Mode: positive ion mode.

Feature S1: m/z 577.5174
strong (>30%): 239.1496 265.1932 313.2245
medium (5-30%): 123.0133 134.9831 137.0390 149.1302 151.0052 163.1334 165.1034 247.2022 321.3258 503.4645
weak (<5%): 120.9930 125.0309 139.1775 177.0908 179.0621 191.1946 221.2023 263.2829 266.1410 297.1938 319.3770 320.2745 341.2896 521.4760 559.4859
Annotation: Tentative composition C37H69O4+. A better scan would help confirm this. Observed at 28.2 min.

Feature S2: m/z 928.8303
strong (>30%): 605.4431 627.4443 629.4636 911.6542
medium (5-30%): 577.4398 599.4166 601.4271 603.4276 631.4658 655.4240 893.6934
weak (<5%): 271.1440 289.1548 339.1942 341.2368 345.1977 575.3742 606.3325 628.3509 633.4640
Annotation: Tentative composition C59H110NO6+. Some main peaks are unassigned, so the spectrum may be mixed. Observed at 28.2 min.

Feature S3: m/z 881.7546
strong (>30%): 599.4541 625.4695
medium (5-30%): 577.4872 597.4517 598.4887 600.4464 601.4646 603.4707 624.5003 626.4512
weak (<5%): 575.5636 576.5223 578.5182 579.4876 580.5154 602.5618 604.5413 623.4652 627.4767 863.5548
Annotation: The ion is C55H102NaO6+. A better scan would help confirm this. Some main peaks are unassigned, so the spectrum may be mixed. Observed at 28.3 min.

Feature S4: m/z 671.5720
strong (>30%): 303.2292 [C18H32NaO2+] 671.5740 [C45H76NaO2+ (precursor)]
medium (5-30%): 161.1326 [C12H17+] 369.3515 [C27H45+]
weak (<5%): 95.0853 109.1009 121.1012 123.1164 135.1169 147.1169 [C11H15+] 149.1325 175.1480 189.1636 203.1797 215.1789 243.2103 257.2271
Annotation: A weak lead: CE 18:2, C45H76O2, [M+Na]+. (p = 0.58). Observed at 28.3 min.

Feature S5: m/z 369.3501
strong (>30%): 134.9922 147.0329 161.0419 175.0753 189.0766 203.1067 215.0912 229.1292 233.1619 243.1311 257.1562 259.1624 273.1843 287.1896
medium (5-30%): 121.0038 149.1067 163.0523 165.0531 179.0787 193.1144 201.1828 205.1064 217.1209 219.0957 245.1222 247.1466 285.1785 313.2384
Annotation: The ion is C27H45+. A better scan would help confirm this. Some main peaks are unassigned, so the spectrum may be mixed. Observed at 28.3 min.

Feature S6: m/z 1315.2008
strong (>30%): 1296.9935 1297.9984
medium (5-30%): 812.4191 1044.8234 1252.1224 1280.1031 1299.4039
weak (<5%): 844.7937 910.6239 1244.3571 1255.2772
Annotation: The ion is C90H156NO4+. This ion alone may not settle the call. Some main peaks are unassigned, so the spectrum may be mixed. Observed at 28.3 min.

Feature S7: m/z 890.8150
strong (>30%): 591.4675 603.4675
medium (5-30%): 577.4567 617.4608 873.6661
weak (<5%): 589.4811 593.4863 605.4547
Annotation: The ion is C56H108NO6+. A better scan would help confirm this. Some main peaks are unassigned, so the spectrum may be mixed. Observed at 28.3 min.

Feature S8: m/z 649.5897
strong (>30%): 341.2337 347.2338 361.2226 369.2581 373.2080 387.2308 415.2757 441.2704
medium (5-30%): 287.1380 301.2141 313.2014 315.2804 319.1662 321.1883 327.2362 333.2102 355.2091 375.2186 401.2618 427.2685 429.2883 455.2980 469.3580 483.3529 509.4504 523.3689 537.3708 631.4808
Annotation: Tentative composition C45H77O2+. A better scan would help confirm this. Some main peaks are unassigned, so the spectrum may be mixed. Observed at 28.4 min.

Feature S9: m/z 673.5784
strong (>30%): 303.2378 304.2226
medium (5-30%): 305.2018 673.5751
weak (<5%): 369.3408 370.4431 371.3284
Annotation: Tentative composition C45H76NaO2+. The selected precursor is its M+2 isotope peak. Observed at 28.4 min.

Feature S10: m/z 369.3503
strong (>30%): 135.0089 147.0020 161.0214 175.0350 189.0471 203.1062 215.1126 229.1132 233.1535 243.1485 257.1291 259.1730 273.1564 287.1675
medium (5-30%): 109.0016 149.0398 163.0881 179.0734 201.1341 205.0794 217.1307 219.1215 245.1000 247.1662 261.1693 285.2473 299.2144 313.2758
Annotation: The ion is C27H45+. A better scan would help confirm this. Some main peaks are unassigned, so the spectrum may be mixed. Observed at 28.5 min.

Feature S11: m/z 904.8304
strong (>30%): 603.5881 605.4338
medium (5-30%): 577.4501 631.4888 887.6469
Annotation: Tentative composition C57H110NO6+. Some main peaks are unassigned, so the spectrum may be mixed. Observed at 28.5 min.

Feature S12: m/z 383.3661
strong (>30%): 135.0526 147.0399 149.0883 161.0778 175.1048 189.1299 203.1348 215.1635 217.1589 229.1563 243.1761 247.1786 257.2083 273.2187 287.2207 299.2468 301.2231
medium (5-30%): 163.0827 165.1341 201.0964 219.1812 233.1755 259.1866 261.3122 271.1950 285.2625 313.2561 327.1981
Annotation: The ion is C28H47+. A better scan would help confirm this. Some main peaks are unassigned, so the spectrum may be mixed. Observed at 28.6 min.

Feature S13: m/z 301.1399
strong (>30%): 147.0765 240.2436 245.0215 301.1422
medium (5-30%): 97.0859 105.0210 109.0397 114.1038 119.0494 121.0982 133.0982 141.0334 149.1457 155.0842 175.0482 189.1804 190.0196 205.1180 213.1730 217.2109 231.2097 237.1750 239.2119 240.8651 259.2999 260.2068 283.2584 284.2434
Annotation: Tentative composition C16H22NaO4+. A better scan would help confirm this. Observed at 28.6 min.

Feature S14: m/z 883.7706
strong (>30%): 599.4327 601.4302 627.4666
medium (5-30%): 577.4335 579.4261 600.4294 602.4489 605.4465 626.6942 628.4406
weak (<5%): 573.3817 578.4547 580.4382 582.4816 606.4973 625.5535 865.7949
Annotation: The ion is C55H104NaO6+. A better scan would help confirm this. Some main peaks are unassigned, so the spectrum may be mixed. Observed at 28.6 min.

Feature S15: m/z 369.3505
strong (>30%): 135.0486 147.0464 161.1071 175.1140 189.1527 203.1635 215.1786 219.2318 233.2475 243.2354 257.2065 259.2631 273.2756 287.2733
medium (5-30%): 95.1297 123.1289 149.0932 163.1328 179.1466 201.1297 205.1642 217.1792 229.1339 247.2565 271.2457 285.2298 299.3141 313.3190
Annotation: The ion is C27H45+. A better scan would help confirm this. Some main peaks are unassigned, so the spectrum may be mixed. Observed at 28.7 min.

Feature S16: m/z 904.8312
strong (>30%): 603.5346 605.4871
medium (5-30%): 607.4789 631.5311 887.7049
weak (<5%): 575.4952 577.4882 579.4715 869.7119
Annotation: The ion is C57H110NO6+. A better scan would help confirm this. Some main peaks are unassigned, so the spectrum may be mixed. Observed at 28.7 min.

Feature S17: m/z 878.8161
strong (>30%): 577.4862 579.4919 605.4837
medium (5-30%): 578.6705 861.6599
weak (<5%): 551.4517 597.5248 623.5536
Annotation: Tentative composition C55H108NO6+. A better scan would help confirm this. Some main peaks are unassigned, so the spectrum may be mixed. Observed at 28.7 min.

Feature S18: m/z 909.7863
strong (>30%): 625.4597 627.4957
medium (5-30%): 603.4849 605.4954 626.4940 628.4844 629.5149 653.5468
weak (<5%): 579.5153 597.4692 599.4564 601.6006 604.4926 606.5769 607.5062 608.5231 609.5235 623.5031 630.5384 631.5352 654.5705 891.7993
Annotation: The ion is C57H106NaO6+. A better scan would help confirm this. Observed at 28.7 min.

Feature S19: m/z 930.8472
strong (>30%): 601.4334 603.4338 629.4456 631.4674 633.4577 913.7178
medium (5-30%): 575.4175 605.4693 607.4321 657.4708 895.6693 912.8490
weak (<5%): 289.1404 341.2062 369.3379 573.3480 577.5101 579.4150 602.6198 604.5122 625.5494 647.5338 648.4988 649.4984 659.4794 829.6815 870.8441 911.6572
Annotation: Tentative composition C59H112NO6+. Some main peaks are unassigned, so the spectrum may be mixed. Observed at 28.7 min.

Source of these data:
Source: Homo sapiens
Acquired on: LTQ Velos ETD
Clinical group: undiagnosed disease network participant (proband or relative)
Method: LC-MS/MS lipidomics positive mode
Material: blood plasma
Data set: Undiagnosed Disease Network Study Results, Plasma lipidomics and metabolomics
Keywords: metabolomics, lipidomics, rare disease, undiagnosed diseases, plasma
